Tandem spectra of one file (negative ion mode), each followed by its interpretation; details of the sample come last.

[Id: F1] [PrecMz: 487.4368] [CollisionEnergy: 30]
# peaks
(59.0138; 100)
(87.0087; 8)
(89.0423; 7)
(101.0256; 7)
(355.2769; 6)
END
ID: Tentative formulas, best first: C29H59O5-, score 0.78. Top candidate: [M-H]- of C29H60O5. Observed at 6.0 min.

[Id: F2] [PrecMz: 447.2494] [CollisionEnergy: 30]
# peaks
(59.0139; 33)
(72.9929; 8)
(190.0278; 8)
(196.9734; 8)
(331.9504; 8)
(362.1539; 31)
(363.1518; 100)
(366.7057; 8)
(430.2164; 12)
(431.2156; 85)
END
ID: Not annotated. The spectrum may be mixed. Observed at 6.1 min.

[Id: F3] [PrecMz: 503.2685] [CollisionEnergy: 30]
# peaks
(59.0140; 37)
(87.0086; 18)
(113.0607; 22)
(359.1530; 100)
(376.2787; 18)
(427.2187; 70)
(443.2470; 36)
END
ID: Neutral losses: C2H4O2 to 443.2470. Observed at 6.1 min.

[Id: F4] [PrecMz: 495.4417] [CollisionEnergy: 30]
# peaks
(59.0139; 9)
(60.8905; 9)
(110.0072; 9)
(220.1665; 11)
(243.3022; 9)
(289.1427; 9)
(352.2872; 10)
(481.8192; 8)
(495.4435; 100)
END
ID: Ion formula probably C31H59O4-. A better scan would help confirm this. Observed at 6.1 min.

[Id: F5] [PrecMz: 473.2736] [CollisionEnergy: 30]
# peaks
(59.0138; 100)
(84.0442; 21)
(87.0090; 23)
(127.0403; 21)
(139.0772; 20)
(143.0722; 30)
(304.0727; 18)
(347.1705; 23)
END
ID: Unassigned. The spectrum may be mixed. Observed at 6.1 min.

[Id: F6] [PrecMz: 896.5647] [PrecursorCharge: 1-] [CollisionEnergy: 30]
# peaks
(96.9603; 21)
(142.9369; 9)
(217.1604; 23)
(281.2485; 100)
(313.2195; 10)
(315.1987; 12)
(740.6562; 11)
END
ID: Ion formula probably C46H84NNaO12P-. This ion alone may not settle the call. Observed at 6.2 min.

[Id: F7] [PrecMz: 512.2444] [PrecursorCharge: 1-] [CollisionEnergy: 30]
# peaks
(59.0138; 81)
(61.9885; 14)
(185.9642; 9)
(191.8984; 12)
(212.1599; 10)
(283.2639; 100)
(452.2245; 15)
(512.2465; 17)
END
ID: Neutral losses: C2H4O2 to 452.2245. Observed at 6.2 min.

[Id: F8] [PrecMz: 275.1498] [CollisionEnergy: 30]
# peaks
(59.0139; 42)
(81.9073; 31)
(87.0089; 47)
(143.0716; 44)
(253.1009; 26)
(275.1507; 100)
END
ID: Ion C13H23O6-, likely [M-H]- of C13H24O6; structure open. Observed at 6.3 min.

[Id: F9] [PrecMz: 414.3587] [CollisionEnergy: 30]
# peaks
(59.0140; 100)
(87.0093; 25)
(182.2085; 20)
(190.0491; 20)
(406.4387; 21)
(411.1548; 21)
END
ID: Ion formula probably C24H48NO4-. A better scan would help confirm this. Observed at 6.3 min.

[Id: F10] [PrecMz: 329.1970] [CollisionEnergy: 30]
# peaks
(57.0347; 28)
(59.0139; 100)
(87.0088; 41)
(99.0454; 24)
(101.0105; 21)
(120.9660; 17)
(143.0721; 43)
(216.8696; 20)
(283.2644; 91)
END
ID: Composition C17H29O6-; not identified further. A better scan would help confirm this. The spectrum may be mixed. Observed at 6.3 min.

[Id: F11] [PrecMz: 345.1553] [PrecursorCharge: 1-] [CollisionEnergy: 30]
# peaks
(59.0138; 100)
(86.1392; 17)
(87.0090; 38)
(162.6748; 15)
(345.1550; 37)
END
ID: Composition C16H25O8-; not identified further. A better scan would help confirm this. Observed at 6.4 min.

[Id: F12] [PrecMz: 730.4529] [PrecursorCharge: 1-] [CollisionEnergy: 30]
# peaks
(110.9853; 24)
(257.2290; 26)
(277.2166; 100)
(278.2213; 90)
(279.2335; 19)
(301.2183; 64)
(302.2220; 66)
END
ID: Ion formula probably C42H66O8P-. The selected precursor is its M+1 isotope peak. Observed at 6.4 min.

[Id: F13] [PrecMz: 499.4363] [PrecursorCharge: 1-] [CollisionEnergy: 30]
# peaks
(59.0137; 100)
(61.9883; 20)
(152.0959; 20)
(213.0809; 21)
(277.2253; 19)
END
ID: Unassigned. The spectrum may be mixed. Observed at 6.4 min.

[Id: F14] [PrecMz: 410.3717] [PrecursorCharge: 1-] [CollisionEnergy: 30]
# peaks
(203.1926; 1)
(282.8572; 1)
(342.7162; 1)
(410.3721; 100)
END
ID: Ion formula probably C26H49O3-. The selected precursor is its M+1 isotope peak. Observed at 6.4 min.

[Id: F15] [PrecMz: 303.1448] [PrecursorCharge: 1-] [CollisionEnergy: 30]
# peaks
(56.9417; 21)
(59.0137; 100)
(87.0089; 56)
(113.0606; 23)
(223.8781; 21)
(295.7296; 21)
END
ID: Ion formula probably C14H23O7-. The spectrum may be mixed. Observed at 6.4 min.

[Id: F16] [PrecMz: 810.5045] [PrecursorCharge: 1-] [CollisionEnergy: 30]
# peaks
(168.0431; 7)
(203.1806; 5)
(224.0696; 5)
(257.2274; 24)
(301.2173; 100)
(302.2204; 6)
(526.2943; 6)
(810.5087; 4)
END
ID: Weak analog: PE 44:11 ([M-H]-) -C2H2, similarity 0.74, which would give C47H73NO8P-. Observed at 6.6 min.

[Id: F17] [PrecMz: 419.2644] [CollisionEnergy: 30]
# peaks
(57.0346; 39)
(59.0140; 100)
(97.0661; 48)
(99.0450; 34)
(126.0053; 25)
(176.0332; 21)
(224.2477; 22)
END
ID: Tentative formulas, best first: C21H39O8-, score 0.80. The spectrum may be mixed. Observed at 6.7 min.

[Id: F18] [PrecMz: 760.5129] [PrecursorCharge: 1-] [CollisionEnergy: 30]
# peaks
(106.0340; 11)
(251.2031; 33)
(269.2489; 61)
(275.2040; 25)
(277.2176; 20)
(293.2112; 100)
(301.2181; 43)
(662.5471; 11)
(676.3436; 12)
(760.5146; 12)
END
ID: Ion formula probably C40H75NO10P-. Observed at 6.7 min.

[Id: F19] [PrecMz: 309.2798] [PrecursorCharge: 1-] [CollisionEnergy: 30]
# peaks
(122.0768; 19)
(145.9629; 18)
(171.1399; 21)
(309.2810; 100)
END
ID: Composition C20H37O2-; not identified further. The spectrum may be mixed. Observed at 6.8 min.

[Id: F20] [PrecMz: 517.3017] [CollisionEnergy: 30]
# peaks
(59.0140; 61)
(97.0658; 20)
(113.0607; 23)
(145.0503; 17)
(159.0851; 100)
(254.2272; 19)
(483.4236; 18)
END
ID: Unknown. The spectrum may be mixed. Observed at 6.9 min.

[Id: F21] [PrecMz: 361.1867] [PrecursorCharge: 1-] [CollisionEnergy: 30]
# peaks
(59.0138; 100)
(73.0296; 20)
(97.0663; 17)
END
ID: Composition C17H29O8-; not identified further. The spectrum may be mixed. Observed at 7.1 min.

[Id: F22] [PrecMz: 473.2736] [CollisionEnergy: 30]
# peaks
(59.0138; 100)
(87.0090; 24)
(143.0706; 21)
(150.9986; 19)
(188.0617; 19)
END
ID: Unassigned. The spectrum may be mixed. Observed at 7.2 min.

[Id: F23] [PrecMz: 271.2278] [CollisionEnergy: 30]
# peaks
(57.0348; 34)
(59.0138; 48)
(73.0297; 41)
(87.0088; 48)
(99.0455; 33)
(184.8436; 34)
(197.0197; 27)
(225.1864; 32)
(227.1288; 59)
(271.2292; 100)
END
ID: Neutral losses: C2H6O to 225.1864. Ion formula probably C16H31O3-. This ion alone may not settle the call. The spectrum may be mixed. Observed at 7.2 min.

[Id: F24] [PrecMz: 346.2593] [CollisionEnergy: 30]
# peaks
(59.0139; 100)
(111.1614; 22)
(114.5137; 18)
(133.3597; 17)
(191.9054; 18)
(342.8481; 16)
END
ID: Composition C18H36NO5-; not identified further. Observed at 7.3 min.

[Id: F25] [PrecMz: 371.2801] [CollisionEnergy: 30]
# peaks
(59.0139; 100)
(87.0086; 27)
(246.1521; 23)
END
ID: Ion formula probably C21H39O5-. The spectrum may be mixed. Observed at 7.4 min.

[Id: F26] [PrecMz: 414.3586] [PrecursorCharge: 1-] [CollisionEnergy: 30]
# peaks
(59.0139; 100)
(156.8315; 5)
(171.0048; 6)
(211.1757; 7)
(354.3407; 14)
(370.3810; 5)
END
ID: Ion formula probably C24H48NO4-. Observed at 7.4 min.

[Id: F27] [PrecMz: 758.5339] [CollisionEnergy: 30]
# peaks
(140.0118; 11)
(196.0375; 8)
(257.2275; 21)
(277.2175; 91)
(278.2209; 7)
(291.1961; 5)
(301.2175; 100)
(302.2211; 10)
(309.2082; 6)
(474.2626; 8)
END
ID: Ion formula probably C41H77NO9P-. The spectrum may be mixed. Observed at 7.5 min.

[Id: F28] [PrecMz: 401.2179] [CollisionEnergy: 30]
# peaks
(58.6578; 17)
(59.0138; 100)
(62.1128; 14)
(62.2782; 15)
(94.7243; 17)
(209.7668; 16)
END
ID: Composition C20H33O8-; not identified further. A better scan would help confirm this. The spectrum may be mixed. Observed at 7.6 min.

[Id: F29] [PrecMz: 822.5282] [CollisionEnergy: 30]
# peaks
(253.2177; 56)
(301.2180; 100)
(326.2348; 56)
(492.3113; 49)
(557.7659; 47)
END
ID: Likely the lipid PC 36:6 (C44H76NO8P, [M+HCOO]-). Observed at 7.7 min.

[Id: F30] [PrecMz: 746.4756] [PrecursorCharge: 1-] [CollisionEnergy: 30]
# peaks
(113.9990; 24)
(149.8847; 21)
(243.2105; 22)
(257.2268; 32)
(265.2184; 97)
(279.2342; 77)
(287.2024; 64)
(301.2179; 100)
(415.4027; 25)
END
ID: Ion formula probably C42H69NO8P-. Observed at 7.7 min.

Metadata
Organism or sample type: Caenorhabditis elegans
Mass spectrometer: Thermo Orbitrap ID-X Tribrid
Material: whole worms (day 1 adults)
Genotype: wild type
Method: negative mode lipidomics, C18
Time: day 1 adult
Medium: NGM plates with OP50, 51 mM NaCl
Run details: sample source: C.Elegans tissue
Study: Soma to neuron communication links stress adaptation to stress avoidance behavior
